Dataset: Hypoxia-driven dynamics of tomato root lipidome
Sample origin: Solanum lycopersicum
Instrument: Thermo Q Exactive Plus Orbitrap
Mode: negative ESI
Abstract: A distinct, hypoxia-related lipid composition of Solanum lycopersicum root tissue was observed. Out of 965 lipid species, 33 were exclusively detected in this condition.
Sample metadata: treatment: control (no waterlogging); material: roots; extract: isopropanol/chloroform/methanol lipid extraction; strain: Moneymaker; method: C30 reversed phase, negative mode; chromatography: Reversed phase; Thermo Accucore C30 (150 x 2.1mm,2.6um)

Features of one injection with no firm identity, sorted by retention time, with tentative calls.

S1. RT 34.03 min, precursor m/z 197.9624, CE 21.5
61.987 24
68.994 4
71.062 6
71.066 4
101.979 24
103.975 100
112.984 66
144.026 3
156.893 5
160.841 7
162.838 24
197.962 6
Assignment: Likely inorganic or metal-containing ion. (p = 0.80)

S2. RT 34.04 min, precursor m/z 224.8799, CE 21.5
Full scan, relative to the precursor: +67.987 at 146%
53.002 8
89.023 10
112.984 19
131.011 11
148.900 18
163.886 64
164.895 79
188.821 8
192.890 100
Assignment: Likely inorganic or metal-containing ion. (p = 0.80)

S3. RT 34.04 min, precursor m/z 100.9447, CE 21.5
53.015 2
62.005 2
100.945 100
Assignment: Likely inorganic or metal-containing ion. A better scan would help confirm this. (p = 0.78) The spectrum may be mixed.

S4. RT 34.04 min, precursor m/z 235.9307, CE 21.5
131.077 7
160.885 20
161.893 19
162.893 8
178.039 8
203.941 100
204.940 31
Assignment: Likely inorganic or metal-containing ion. (p = 0.80) The spectrum may be mixed.

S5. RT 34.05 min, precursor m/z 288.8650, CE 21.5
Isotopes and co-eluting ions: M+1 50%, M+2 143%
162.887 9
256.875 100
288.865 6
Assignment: Likely inorganic or metal-containing ion. A better scan would help confirm this. (p = 0.78)

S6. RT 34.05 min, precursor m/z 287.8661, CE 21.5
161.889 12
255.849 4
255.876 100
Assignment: Likely inorganic or metal-containing ion. A better scan would help confirm this. (p = 0.78)

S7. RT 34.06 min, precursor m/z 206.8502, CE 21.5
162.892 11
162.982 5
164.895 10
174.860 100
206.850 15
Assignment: Likely inorganic or metal-containing ion. (p = 0.80)

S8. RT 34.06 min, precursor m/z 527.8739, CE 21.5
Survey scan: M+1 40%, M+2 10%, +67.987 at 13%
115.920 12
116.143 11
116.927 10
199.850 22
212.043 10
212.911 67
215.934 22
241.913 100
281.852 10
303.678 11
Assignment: Likely inorganic or metal-containing ion. (p = 0.80)
